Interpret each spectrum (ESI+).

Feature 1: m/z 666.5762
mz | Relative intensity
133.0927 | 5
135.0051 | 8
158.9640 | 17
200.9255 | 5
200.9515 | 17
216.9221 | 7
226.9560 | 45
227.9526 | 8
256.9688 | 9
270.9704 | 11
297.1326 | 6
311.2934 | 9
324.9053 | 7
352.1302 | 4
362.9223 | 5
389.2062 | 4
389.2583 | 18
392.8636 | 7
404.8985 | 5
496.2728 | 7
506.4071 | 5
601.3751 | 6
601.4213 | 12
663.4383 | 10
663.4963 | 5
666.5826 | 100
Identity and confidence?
Reads as inorganic or metal-containing ion. This scan alone may not settle the call. Confidence 0.77. Observed at 10.1 min.

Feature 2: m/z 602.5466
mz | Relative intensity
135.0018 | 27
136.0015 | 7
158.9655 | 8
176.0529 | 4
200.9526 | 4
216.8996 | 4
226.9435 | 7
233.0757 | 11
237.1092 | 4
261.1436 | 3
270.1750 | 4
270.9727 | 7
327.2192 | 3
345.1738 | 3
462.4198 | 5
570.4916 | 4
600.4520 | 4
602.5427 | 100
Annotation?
Composition C37H73NNaO3+; not identified further. This ion alone may not settle the call. Observed at 10.2 min.

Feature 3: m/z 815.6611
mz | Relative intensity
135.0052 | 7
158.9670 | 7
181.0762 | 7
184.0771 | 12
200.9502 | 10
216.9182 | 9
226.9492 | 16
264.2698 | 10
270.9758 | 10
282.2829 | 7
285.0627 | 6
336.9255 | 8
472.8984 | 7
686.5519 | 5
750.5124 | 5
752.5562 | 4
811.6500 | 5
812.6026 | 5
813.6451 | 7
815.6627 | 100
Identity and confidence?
Tentative composition C46H92N2O7P+. This scan alone may not settle the call. Observed at 10.4 min.

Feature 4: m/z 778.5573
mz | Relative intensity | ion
135.0025 | 5 | 
158.9642 | 9 | 
184.0244 | 5 | C7H6NO5+
184.0733 | 100 | C5H15NO4P+
185.0760 | 4 | 
192.9187 | 3 | 
200.9298 | 4 | 
200.9590 | 4 | 
226.9400 | 6 | 
226.9557 | 6 | 
244.9830 | 4 | 
270.9702 | 4 | 
294.9407 | 3 | 
301.9661 | 4 | 
336.9224 | 3 | 
438.9191 | 4 | 
642.4261 | 4 | 
642.5221 | 13 | C37H73NO5P+
642.5758 | 77 | 
643.5018 | 10 | C37H72O6P+
643.5738 | 23 | C39H80O4P+
644.5300 | 5 | C37H75NO5P+
644.5800 | 9 | 
Best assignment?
A weak lead: PS 35:0, C41H80NO10P, [M+H]+. Confidence 0.56. Observed at 10.7 min.

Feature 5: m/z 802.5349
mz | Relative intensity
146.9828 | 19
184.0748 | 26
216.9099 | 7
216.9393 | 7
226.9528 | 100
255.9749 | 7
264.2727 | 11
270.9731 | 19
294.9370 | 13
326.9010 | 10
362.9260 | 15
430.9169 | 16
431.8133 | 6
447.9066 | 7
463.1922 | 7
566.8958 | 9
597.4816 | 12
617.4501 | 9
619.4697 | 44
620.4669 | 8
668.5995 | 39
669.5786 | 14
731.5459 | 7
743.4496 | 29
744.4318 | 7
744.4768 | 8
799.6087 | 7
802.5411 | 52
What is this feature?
Tentative composition C46H77NO8P+. This scan alone may not settle the call. Observed at 10.8 min.

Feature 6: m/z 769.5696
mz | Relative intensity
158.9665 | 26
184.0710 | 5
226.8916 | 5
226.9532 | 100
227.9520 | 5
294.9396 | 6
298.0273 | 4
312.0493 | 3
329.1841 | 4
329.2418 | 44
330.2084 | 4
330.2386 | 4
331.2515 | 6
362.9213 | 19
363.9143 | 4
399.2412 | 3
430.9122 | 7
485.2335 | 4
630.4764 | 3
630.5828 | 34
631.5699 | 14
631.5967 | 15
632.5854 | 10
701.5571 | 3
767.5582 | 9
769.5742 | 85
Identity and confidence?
Tentative composition C44H82O8P+. This ion alone may not settle the call. Observed at 11.1 min.

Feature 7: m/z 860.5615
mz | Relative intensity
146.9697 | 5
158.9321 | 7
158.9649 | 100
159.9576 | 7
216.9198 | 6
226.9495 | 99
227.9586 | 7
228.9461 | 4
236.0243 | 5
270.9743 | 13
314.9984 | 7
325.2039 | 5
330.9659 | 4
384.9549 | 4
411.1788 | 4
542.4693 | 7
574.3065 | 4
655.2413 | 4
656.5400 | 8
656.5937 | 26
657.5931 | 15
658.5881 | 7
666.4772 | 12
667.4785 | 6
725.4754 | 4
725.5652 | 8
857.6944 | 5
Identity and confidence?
Tentative composition C43H84NNaO12P+. This ion alone may not settle the call. Much of the strong signal is not assigned to this ion. Observed at 11.2 min.

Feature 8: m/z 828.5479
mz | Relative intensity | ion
113.0923 | 6 | 
146.9814 | 100 | C2H5NaO4P+
164.9952 | 6 | 
184.0702 | 37 | 
185.0743 | 7 | 
200.9525 | 15 | 
206.0601 | 6 | C14H8NO+
207.9954 | 12 | 
226.9471 | 20 | 
263.2345 | 6 | 
280.8986 | 7 | 
336.9337 | 7 | 
339.2812 | 7 | 
352.9109 | 12 | 
362.9275 | 6 | 
378.9173 | 8 | 
488.8844 | 6 | 
623.5046 | 26 | 
625.5259 | 6 | 
642.5132 | 6 | 
645.4753 | 77 | 
645.5537 | 6 | 
646.3871 | 6 | 
646.4841 | 37 | 
667.4714 | 6 | 
769.4795 | 31 | C43H71NaO8P+
770.4739 | 17 | C42H70NNaO8P+
828.5402 | 32 | precursor
What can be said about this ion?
Probably PC O-38:7;O, C46H80NO8P, as [M+Na]+. Confidence 0.76. Observed at 12.3 min.

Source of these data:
Source given for the study: animalia
MS platform: maXis
Preparation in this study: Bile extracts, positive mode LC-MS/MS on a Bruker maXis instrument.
Method: positive mode LC-MS/MS, maXis
Material: bile
Data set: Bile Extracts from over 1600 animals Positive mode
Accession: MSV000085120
